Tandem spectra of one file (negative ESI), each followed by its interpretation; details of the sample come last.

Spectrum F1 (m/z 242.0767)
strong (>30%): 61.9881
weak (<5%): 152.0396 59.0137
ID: The ion is C9H12N3O5-. This scan alone may not settle the call. (p = 0.96) The spectrum may be mixed. RT 228 s. Energy setting: 30.

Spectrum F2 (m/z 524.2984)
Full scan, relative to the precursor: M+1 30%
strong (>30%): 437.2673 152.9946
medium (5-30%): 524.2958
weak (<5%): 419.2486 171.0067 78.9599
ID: Probably LPS 18:0, C24H48NO9P, as [M-H]-. (p = 0.83). RT 228 s. Energy setting: 30.
Assigned peaks: m/z 437.2673 C21H42O7P- loss of C3H5NO2; m/z 524.2958 precursor

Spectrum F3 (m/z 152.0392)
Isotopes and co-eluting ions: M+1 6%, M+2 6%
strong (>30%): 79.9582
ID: Best ion formula, uncertain: C5H4N5O-. What was isolated is the M+2 isotope of that ion. RT 230 s. Energy setting: 30.

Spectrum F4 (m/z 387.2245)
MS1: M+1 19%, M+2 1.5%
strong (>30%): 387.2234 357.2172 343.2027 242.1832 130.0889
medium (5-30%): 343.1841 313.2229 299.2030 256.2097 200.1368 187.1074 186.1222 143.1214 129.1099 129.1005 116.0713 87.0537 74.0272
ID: Best ion formula, uncertain: C17H31N4O6-. This scan alone may not settle the call. RT 230 s. Energy setting: 30.

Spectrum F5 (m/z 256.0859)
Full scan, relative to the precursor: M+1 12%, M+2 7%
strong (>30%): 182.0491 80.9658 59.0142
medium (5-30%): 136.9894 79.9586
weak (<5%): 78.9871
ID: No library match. Candidate ion formulas, none certain: C8H18NO6S- (score 0.58, explains 76%). Top candidate: [M-H]- of C8H19NO6S. Assuming C8H18NO6S-: fragment formulas: 182.0491 C5H12NO4S-, 80.9658 HO3S-, 59.0142 C2H3O2-. RT 232 s. Energy setting: 30.

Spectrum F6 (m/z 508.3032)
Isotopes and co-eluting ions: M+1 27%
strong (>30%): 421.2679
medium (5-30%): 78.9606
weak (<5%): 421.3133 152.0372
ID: The ion is C24H47NO8P-. RT 232 s. Energy setting: 30.

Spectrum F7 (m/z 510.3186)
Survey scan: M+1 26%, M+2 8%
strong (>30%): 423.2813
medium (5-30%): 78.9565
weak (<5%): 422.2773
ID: The ion is C24H49NO8P-. This scan alone may not settle the call. RT 232 s. Energy setting: 30.

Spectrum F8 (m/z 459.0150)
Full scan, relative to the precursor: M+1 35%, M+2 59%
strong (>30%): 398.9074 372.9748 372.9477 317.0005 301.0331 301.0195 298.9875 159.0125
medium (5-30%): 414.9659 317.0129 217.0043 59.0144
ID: Reads as inorganic or metal-containing ion. This scan alone may not settle the call. (p = 0.78). RT 234 s. Energy setting: 30.

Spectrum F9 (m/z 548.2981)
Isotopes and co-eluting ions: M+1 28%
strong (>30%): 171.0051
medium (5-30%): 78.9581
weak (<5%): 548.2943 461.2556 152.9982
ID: Best ion formula, uncertain: C26H47NO9P-. This scan alone may not settle the call. RT 235 s. Energy setting: 30.

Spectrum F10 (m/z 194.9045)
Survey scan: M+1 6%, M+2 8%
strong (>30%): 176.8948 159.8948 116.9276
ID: Reads as inorganic or metal-containing ion. This scan alone may not settle the call. (p = 0.78). RT 238 s. Energy setting: 30.

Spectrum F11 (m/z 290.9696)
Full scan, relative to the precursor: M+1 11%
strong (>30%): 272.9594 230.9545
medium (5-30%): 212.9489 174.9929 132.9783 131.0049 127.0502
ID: Reads as inorganic or metal-containing ion. (p = 0.80). RT 238 s. Energy setting: 30.

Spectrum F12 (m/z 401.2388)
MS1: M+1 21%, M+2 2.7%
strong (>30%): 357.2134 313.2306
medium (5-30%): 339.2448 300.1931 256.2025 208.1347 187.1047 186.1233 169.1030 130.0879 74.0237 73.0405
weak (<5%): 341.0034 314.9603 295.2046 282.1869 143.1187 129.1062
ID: C18H33N4O6-; most likely C18H34N4O6 as [M-H]-. No structure assigned. This scan alone may not settle the call. (p = 0.90). RT 239 s. Energy setting: 30.
Assigned peaks: m/z 73.0405 C2H5N2O-; m/z 130.0879 C6H12NO2-; m/z 169.1030 C13H13-; m/z 208.1347 C12H18NO2- loss of C6H15N3O4; m/z 256.2025 C13H26N3O2- loss of C5H7NO4; m/z 300.1931 C14H26N3O4- loss of C4H7NO2; m/z 357.2134 C16H29N4O5- loss of C2H4O

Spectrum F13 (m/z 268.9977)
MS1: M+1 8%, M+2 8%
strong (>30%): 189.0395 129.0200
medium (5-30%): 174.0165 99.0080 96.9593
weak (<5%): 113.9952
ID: C7H9O9S-; most likely C7H10O9S as [M-H]-. No structure assigned. (p = 0.74). RT 242 s. Energy setting: 30.
Assigned peaks: m/z 96.9593 HO4S- loss of C7H8O5; m/z 99.0080 C4H3O3- loss of C3H6O6S; m/z 129.0200 C5H5O4- loss of C2H4O5S; m/z 174.0165 C6H6O6-•; m/z 189.0395 C7H9O6- loss of SO3
Possible structures for C7H10O9S [M-H]- (probability): 0.13 COC1=C(OS(=O)(=O)O)C(=O)OC1C(O)CO (in silico); 0.08 COC1=C(OS(=O)(=O)O)C(C(O)CO)OC1=O (in silico); 0.79 something else

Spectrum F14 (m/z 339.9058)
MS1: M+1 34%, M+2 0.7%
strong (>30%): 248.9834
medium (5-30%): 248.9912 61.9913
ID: Reads as inorganic or metal-containing ion. This scan alone may not settle the call. (p = 0.78). RT 244 s. Energy setting: 30.

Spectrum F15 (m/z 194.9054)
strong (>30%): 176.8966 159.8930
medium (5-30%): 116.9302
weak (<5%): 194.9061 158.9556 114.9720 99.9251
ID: Reads as inorganic or metal-containing ion. (p = 0.80). RT 245 s. Energy setting: 30.

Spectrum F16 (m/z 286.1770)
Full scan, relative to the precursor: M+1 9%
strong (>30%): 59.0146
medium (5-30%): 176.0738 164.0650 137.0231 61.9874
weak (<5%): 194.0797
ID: C13H24N3O4-; most likely C13H25N3O4 as [M-H]-. No structure assigned. (p = 0.75). RT 246 s. Energy setting: 30.
Assigned peaks: m/z 59.0146 C2H3O2-

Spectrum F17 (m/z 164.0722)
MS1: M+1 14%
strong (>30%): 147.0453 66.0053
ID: C9H10NO2-; most likely C9H11NO2 as [M-H]-. No structure assigned. This scan alone may not settle the call. (p = 0.80). RT 247 s. Energy setting: 30.
Assigned peaks: m/z 147.0453 C9H7O2- loss of NH3

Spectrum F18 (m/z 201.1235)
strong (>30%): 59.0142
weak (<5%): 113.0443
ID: Best ion formula, uncertain: C9H17N2O3-. This scan alone may not settle the call. (p = 0.84) The spectrum may be mixed. RT 247 s. Energy setting: 30.
Assigned peaks: m/z 59.0142 C2H3O2- loss of C7H14N2O

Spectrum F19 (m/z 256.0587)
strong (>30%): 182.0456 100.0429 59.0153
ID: The ion is C8H15ClNO6-. This scan alone may not settle the call. Much of the strong signal is not assigned to this ion. RT 247 s. Energy setting: 30.

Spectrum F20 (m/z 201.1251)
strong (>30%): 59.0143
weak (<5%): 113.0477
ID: Best ion formula, uncertain: C9H17N2O3-. This scan alone may not settle the call. (p = 0.84) The spectrum may be mixed. RT 250 s. Energy setting: 30.
Assigned peaks: m/z 59.0143 C2H3O2- loss of C7H14N2O

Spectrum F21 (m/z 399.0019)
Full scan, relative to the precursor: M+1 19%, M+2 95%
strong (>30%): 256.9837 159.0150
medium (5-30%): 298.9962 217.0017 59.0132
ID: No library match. Candidate ion formulas, none certain: C9H12N4O10PS- (score 0.28, explains 100%). Fragments with one fitting formula: 59.0132 C2H3O2-. RT 251 s. Energy setting: 30.

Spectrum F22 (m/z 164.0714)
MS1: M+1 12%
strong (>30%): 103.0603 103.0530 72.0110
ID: The ion is C9H10NO2-. Much of the strong signal is not assigned to this ion. RT 252 s. Energy setting: 30.

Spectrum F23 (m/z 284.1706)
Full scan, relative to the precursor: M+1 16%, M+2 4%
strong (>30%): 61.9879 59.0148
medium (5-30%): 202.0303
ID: Best ion formula, uncertain: C14H23N2O4-. What was isolated is the M+1 isotope of that ion. (p = 0.71). RT 252 s. Energy setting: 30.

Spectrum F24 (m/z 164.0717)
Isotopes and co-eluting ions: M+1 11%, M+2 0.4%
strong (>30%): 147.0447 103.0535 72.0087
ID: C9H10NO2-; most likely C9H11NO2 as [M-H]-. No structure assigned. (p = 0.92). RT 253 s. Energy setting: 30.
Assigned peaks: m/z 72.0087 C2H2NO2- loss of C7H8; m/z 147.0447 C9H7O2- loss of NH3
Possible structures for C9H11NO2 [M-H]- (probability): 0.37 Phenylalanine, NC(Cc1ccccc1)C(=O)O; 0.63 something else

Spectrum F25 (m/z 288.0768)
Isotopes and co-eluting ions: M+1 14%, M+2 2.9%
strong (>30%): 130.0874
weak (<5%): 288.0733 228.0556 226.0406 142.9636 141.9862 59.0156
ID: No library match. Candidate ion formulas, none certain: C8H20NO6P2- (score 0.71, explains 76%). Top candidate: [M-H]- of C8H21NO6P2. Fragments with one fitting formula: 130.0874 C6H12NO2-. RT 257 s. Energy setting: 30.

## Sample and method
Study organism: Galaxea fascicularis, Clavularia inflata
Acquired on: ABI Sciex 6600 TripleTOF
Study design: Two symbiotic corals, the stony coral Galaxea fascicularis and the soft coral Clavularia inflata, were exposed to acute heat stress (33 °C for 72 h) or kept at 27 °C. Whole holobiont metabolomes were compared to identify lineage-specific thermal responses.
Preparation in this study: Frozen holobiont ground, extracted with methanol/acetonitrile/water (2:2:1), dried, reconstituted in acetonitrile/water; HILIC (BEH Amide) LC-MS/MS on TripleTOF 6600, IDA, positive and negative modes.
Sample: time: 72 h; treatment: control (27 °C); method: HILIC, negative mode; material: whole coral holobiont
Data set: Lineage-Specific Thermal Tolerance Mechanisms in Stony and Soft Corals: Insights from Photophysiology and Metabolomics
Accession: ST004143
